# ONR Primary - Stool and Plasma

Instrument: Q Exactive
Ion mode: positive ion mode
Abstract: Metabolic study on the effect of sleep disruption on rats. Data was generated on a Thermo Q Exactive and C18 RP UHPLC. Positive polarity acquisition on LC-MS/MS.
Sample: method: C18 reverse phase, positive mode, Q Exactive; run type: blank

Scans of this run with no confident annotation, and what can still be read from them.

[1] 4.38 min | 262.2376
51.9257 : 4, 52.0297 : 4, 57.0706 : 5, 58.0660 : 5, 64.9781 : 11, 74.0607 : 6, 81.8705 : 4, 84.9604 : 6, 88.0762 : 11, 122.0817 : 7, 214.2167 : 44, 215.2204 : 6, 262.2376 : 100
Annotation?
[M+H]+ of C14H31NO3; a weak lead is N,N-bis(2-hydroxyethyl)decan-1-amine oxide, CCCCCCCCCC[N+]([O-])(CCO)CCO or something close to it.
Possible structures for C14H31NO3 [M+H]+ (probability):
N,N-bis(2-hydroxyethyl)decan-1-amine oxide, CCCCCCCCCC[N+]([O-])(CCO)CCO (0.61)
not listed (0.39)
Peaks:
57.0706 = C4H9+
58.0660 = C3H8N+
74.0607 = C3H8NO+ (loss of C11H24O2)
88.0762 = C4H10NO+ (loss of C10H22O2)
122.0817 = C4H12NO3+ (loss of C10H20)
214.2167 = C13H28NO+ (loss of CH4O2)
262.2376 = C14H32NO3+ (precursor)

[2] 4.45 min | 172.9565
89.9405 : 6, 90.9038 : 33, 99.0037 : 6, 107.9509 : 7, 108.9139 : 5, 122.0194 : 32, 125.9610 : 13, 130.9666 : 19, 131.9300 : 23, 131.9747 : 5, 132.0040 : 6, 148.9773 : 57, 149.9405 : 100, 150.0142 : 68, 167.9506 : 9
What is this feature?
Reads as inorganic or metal-containing ion.

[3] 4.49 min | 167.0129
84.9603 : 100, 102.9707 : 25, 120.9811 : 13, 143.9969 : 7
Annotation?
Reads as inorganic or metal-containing ion.

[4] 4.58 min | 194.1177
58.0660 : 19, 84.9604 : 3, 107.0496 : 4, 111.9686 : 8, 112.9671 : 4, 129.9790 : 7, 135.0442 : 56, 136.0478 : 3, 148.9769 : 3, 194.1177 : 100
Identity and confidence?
Composition C11H16NO2+; not identified further. A better scan would help confirm this.
Possible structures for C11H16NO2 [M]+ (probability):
(4-carboxyphenyl)methyl-trimethylazanium, C[N+](C)(C)Cc1ccc(C(=O)O)cc1 (0.47)
not listed (0.53)
Peaks:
58.0660 = C3H8N+ (loss of C8H8O2)
107.0496 = C7H7O+ (loss of C4H9NO)
135.0442 = C8H7O2+ (loss of C3H9N)
194.1177 = C11H16NO2+ (precursor)

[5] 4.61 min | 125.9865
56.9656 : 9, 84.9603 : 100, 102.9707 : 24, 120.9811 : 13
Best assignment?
Probably not a sample metabolite as such: calcium adduct ion, CaC3H4NO2+.

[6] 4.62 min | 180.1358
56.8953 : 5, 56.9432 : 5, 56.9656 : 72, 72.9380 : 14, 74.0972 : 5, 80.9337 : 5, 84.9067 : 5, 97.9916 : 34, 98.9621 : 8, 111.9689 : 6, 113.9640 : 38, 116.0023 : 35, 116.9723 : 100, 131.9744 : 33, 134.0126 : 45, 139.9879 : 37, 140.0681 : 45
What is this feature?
Composition C9H19NNaO+; not identified further. This ion alone may not settle the call. Much of the strong signal is not assigned to this ion.

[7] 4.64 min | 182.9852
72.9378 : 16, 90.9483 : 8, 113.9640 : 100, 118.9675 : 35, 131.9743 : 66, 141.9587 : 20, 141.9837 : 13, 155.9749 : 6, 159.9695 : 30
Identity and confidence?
Reads as inorganic or metal-containing ion.

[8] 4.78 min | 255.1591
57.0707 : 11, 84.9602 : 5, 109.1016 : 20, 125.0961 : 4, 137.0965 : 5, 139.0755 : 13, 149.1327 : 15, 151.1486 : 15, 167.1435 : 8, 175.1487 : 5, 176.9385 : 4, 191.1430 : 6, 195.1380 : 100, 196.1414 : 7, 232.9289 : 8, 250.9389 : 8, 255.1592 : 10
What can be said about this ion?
Ion C14H23O4+, likely [M+H]+ of C14H22O4; structure open.
Peaks:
57.0707 = C4H9+ (loss of C10H14O4)
109.1016 = C8H13+ (loss of C6H10O4)
125.0961 = C8H13O+ (loss of C6H10O3)
137.0965 = C9H13O+ (loss of C5H10O3)
139.0755 = C8H11O2+ (loss of C6H12O2)
149.1327 = C11H17+ (loss of C3H6O4)
151.1486 = C11H19+ (loss of C3H4O4)
167.1435 = C11H19O+ (loss of C3H4O3)
175.1487 = C13H19+ (loss of CH4O4)
191.1430 = C13H19O+ (loss of CH2O2 + H2O)
195.1380 = C12H19O2+ (loss of C2H4O2)
255.1592 = C14H23O4+ (precursor)

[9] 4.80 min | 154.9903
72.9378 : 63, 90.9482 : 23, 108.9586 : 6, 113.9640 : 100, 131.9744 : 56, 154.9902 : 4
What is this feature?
Reads as inorganic or metal-containing ion.

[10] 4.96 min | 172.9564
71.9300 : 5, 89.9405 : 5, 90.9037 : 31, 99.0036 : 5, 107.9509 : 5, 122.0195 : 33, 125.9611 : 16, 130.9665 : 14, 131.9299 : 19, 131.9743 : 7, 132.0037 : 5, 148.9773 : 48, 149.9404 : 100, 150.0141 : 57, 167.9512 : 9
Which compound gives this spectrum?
Reads as inorganic or metal-containing ion.

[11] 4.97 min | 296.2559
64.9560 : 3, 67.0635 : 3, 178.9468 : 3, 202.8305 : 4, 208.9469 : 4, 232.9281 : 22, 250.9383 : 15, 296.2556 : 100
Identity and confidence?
Composition C16H35NNaO2+; not identified further. This ion alone may not settle the call.

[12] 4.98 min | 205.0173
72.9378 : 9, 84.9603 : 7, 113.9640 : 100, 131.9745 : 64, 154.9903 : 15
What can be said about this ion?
Reads as inorganic or metal-containing ion.

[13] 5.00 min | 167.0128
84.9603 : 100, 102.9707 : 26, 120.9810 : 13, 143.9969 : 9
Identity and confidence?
Reads as inorganic or metal-containing ion.

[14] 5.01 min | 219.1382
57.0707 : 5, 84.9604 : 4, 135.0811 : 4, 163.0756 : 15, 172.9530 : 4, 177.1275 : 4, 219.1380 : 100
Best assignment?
Ion C14H19O2+, likely [M+H]+ of C14H18O2; structure open.
Peaks:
57.0707 = C4H9+ (loss of C10H10O2)
135.0811 = C9H11O+ (loss of C5H8O)
163.0756 = C10H11O2+ (loss of C4H8)
177.1275 = C12H17O+ (loss of C2H2O)
219.1380 = C14H19O2+ (precursor)

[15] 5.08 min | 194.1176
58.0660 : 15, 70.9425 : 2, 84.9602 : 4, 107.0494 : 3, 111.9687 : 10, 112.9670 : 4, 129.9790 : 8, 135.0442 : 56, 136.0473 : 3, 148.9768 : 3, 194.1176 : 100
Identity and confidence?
Tentatively (4-carboxyphenyl)methyl-trimethylazanium, C[N+](C)(C)Cc1ccc(C(=O)O)cc1 (C11H16NO2, [M]+).
Possible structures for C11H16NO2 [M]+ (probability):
(4-carboxyphenyl)methyl-trimethylazanium, C[N+](C)(C)Cc1ccc(C(=O)O)cc1 (0.52)
not listed (0.48)
Peaks:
58.0660 = C3H8N+ (loss of C8H8O2)
107.0494 = C7H7O+ (loss of C4H9NO)
135.0442 = C8H7O2+ (loss of C3H9N)
194.1176 = C11H16NO2+ (precursor)

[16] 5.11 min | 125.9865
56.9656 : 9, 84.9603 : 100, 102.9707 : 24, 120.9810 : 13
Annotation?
Probably not a sample metabolite as such: calcium adduct ion, CaC3H4NO2+.

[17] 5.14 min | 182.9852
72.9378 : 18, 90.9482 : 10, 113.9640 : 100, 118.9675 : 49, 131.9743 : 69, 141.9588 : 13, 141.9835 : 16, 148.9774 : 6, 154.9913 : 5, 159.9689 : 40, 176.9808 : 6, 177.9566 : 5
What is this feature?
Reads as inorganic or metal-containing ion.

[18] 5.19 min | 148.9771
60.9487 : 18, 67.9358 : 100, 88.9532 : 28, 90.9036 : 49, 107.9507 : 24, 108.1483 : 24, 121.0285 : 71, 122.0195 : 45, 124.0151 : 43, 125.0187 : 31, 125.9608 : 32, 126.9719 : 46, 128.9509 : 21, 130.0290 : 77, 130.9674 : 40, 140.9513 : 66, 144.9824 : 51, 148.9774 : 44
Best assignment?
Reads as inorganic or metal-containing ion. A better scan would help confirm this.

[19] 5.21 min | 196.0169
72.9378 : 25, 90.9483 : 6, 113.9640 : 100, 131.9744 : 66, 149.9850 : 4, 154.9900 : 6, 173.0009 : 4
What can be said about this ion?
Reads as inorganic or metal-containing ion.

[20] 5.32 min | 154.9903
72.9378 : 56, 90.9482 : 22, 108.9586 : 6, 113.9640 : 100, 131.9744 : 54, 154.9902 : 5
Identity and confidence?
Reads as inorganic or metal-containing ion.

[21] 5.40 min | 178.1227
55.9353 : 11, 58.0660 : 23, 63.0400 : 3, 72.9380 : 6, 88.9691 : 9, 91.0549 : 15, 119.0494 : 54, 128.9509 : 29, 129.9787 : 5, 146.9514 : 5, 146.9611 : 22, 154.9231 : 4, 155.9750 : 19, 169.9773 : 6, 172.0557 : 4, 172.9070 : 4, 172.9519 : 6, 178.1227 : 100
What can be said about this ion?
Composition C11H16NO+; not identified further. A better scan would help confirm this.

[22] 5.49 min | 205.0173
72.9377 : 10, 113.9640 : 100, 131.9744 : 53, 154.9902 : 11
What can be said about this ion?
Reads as inorganic or metal-containing ion.

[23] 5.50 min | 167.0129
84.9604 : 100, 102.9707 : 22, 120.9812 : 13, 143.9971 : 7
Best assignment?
Reads as inorganic or metal-containing ion.

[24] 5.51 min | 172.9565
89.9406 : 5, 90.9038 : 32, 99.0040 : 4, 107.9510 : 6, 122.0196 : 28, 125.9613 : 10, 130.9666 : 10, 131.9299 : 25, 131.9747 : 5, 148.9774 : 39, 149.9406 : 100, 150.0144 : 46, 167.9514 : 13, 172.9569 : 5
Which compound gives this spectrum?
Reads as inorganic or metal-containing ion.

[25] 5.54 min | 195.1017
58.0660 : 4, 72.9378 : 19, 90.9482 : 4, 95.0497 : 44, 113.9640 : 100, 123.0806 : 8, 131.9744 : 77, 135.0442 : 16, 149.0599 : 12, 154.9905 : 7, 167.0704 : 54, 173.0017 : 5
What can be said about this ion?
Ion C11H15O3+, likely [M+H]+ of C11H14O3; structure open. Much of the strong signal is not assigned to this ion.
